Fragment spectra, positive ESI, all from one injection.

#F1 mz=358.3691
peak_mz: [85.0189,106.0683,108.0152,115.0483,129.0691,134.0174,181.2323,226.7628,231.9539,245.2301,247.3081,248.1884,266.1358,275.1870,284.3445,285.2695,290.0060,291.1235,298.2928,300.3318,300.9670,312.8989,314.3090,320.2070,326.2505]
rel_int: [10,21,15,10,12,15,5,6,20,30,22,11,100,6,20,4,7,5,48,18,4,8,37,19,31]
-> Ion formula probably C22H48NO2+. RT 1952 s.

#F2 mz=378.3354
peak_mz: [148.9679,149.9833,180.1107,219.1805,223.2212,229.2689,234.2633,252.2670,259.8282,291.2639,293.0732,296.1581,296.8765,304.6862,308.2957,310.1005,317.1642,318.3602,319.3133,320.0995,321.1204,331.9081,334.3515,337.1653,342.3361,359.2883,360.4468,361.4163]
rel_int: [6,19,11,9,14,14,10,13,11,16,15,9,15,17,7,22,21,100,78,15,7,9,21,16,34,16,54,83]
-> Ion formula probably C22H45NNaO2+. Another ion of the same compound would help confirm this. Much of the strong signal is not assigned to this ion. RT 1963 s.

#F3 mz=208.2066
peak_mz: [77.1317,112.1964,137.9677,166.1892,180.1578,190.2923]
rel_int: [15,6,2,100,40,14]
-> Composition C14H26N+; not identified further. Much of the strong signal is not assigned to this ion. RT 1969 s.

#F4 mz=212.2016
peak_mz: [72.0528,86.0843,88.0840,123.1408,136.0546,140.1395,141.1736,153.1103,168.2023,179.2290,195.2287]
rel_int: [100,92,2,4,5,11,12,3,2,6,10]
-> Ion formula probably C13H26NO+. This scan alone may not settle the call. Much of the strong signal is not assigned to this ion. RT 1985 s.

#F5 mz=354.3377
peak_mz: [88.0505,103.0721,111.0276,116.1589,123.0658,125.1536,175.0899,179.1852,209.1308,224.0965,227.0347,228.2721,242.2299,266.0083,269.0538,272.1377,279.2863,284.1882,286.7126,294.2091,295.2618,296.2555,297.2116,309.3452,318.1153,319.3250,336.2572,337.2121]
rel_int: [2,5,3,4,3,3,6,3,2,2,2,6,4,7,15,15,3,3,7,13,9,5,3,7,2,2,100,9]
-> Ion formula probably C22H44NO2+. This scan alone may not settle the call. Much of the strong signal is not assigned to this ion. RT 1986 s.

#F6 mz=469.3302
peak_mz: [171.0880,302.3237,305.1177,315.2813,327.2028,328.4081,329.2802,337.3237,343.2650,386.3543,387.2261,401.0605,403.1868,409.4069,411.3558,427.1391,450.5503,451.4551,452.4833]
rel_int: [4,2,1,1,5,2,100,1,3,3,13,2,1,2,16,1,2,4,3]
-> Ion formula probably C28H46NaO4+. This scan alone may not settle the call. RT 1988 s.

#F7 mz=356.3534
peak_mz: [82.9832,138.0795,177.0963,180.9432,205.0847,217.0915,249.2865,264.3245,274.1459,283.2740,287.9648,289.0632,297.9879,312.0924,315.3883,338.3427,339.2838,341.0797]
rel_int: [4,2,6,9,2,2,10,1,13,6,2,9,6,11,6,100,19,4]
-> C22H46NO2+; most likely C22H45NO2 as [M+H]+. No structure assigned. Confidence 0.85. RT 1990 s.
Peak formulas, by exact mass: 338.3427: C22H44NO+

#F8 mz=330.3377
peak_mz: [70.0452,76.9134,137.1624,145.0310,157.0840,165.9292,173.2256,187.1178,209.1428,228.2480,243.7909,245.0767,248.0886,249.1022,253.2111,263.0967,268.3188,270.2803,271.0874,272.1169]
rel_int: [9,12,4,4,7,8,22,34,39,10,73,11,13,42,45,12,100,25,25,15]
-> Ion formula probably C20H44NO2+. Much of the strong signal is not assigned to this ion. RT 1990 s.

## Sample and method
Sample origin: Homo sapiens
Instrument: LTQ Orbitrap Velos
Preparation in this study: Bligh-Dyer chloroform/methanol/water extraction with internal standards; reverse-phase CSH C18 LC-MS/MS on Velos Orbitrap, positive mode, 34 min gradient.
Material: cells
Treatment: viral protein NSP10 plasmid
Time: 48 h
Strain: HEK293T
Project: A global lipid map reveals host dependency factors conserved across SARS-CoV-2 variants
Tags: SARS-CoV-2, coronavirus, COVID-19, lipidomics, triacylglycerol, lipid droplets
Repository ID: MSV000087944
